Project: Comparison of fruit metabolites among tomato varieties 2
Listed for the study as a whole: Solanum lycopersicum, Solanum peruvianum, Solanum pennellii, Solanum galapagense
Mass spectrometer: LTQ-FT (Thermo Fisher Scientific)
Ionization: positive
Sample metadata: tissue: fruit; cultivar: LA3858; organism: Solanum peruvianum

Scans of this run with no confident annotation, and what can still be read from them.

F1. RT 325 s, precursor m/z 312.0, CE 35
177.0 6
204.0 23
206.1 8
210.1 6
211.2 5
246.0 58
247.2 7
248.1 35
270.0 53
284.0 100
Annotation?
Likely inorganic or metal-containing ion. A better scan would help confirm this. (p = 0.78)

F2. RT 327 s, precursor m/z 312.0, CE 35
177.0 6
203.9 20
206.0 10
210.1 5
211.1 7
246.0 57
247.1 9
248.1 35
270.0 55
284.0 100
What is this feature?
Likely inorganic or metal-containing ion. (p = 0.80)

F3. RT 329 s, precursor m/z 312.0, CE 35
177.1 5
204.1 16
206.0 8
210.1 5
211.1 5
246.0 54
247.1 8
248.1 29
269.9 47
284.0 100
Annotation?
Likely inorganic or metal-containing ion. A better scan would help confirm this. (p = 0.78)

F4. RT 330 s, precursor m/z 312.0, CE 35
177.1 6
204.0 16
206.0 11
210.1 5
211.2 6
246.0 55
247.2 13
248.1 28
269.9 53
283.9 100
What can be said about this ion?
Likely inorganic or metal-containing ion. A better scan would help confirm this. (p = 0.78)

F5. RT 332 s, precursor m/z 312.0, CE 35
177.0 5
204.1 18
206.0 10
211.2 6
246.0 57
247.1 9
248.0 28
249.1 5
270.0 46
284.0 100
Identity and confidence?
Likely inorganic or metal-containing ion. A better scan would help confirm this. (p = 0.78)

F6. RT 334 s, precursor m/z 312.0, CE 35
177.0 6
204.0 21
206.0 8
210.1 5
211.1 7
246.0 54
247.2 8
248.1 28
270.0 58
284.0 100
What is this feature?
Likely inorganic or metal-containing ion. A better scan would help confirm this. (p = 0.78)

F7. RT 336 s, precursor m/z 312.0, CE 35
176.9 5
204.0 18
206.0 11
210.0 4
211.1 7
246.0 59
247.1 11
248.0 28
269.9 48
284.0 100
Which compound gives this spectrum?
Likely inorganic or metal-containing ion. A better scan would help confirm this. (p = 0.78)

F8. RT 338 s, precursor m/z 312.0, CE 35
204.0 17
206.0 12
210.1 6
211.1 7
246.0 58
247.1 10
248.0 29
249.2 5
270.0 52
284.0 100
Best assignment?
Likely inorganic or metal-containing ion. A better scan would help confirm this. (p = 0.78)
